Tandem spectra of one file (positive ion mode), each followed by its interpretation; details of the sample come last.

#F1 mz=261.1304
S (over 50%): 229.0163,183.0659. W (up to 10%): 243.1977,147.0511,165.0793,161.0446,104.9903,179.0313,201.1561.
Composition C10H22NaO6+; not identified further. This ion alone may not settle the call. Some main peaks are unassigned, so the spectrum may be mixed. Retention 2.7 min.

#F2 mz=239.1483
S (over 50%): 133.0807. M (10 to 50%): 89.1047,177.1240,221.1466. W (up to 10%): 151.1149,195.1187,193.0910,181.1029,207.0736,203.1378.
Composition C10H23O6+; not identified further. This scan alone may not settle the call. Some main peaks are unassigned, so the spectrum may be mixed. Retention 2.5 min.

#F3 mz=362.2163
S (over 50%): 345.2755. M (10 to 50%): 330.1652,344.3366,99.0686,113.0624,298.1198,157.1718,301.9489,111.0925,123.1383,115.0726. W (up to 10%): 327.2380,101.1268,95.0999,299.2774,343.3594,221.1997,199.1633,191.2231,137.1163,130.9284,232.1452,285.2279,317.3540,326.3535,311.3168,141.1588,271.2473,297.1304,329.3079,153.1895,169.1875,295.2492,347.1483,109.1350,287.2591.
Composition C17H32NO7+; not identified further. This scan alone may not settle the call. Some main peaks are unassigned, so the spectrum may be mixed. Retention 2.4 min.

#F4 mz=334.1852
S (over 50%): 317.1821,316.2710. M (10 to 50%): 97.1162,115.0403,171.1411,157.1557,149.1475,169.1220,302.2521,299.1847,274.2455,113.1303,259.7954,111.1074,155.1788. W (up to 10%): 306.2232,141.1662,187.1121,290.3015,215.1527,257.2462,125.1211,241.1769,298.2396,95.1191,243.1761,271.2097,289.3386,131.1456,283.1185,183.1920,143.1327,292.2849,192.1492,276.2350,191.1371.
Composition C15H28NO7+; not identified further. This scan alone may not settle the call. Retention 2.4 min.

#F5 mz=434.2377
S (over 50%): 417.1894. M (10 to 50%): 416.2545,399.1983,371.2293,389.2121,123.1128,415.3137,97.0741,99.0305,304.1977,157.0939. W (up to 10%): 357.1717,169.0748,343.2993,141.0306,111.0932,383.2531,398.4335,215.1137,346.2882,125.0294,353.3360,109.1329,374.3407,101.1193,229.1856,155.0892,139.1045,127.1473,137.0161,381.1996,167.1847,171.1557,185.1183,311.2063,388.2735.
Ion formula probably C20H36NO9+. This scan alone may not settle the call. Retention 2.3 min.

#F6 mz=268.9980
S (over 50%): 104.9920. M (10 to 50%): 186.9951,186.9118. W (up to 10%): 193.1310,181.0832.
Ion formula probably C10H7Cl2N4O+. This scan alone may not settle the call. Some main peaks are unassigned, so the spectrum may be mixed. Retention 2.7 min.

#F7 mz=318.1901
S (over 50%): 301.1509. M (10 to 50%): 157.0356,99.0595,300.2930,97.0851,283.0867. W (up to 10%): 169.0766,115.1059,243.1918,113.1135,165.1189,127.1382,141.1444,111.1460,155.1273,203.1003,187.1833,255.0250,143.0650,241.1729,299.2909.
Composition C15H28NO6+; not identified further. This scan alone may not settle the call. Retention 2.4 min.

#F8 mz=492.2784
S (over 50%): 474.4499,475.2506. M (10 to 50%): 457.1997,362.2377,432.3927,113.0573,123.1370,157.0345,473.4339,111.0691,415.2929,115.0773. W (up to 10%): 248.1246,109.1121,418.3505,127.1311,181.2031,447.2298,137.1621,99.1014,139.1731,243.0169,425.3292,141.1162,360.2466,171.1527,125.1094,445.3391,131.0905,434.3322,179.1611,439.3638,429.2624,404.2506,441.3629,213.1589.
Composition C23H42NO10+; not identified further. This scan alone may not settle the call. Retention 2.1 min.

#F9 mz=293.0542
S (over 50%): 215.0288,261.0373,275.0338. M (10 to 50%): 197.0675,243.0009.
Likely inorganic or metal-containing ion. This scan alone may not settle the call. Estimated probability 0.78. Retention 2.5 min.

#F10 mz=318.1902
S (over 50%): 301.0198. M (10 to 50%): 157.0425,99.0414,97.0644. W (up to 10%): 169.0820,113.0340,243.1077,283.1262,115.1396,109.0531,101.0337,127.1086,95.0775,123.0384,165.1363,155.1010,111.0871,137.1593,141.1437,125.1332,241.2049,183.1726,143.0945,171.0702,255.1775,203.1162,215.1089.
Composition C15H28NO6+; not identified further. This scan alone may not settle the call. Some main peaks are unassigned, so the spectrum may be mixed. Retention 2.0 min.

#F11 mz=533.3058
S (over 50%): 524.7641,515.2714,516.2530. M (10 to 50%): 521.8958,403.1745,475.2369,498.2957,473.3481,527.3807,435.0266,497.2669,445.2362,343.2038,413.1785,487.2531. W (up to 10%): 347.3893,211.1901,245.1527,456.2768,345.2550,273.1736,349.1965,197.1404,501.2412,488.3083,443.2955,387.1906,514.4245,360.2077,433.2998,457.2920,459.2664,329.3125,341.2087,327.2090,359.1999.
Ion formula probably C28H46NaO8+. This scan alone may not settle the call. Some main peaks are unassigned, so the spectrum may be mixed. Retention 2.2 min.

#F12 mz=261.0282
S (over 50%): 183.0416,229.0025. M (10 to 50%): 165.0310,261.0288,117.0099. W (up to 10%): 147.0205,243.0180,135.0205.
Likely metal adduct ion. Estimated probability 0.72. Retention 2.4 min.

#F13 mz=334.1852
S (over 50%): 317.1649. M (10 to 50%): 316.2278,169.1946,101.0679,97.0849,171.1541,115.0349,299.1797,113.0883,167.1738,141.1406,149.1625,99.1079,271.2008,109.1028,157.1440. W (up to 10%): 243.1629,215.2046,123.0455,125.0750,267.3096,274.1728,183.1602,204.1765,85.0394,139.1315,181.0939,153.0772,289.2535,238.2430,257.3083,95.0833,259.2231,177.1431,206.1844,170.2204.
Small ions: 157.1440 C7H17N4+, 85.0394 C3H5N2O+. Retention 2.0 min.

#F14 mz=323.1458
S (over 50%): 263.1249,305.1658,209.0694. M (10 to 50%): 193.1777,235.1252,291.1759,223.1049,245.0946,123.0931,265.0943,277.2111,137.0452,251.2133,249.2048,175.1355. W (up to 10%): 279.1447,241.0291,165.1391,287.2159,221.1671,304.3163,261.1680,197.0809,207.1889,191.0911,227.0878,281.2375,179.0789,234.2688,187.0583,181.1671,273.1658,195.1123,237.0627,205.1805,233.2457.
Ion formula probably C15H24NaO6+. This scan alone may not settle the call. Retention 2.7 min.

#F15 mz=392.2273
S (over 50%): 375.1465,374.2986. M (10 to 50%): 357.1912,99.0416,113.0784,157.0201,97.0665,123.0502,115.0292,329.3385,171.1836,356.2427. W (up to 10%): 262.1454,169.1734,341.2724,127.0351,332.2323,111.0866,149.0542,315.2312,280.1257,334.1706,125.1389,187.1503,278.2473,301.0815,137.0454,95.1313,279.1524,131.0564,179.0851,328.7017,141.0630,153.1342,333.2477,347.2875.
Precursor loses H2O + NH3 to 357.1912. Small ions: 137.0454 C5H5N4O+. Retention 2.1 min.

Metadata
Organism or sample type: Homo sapiens
Acquired on: LTQ Velos ETD
Run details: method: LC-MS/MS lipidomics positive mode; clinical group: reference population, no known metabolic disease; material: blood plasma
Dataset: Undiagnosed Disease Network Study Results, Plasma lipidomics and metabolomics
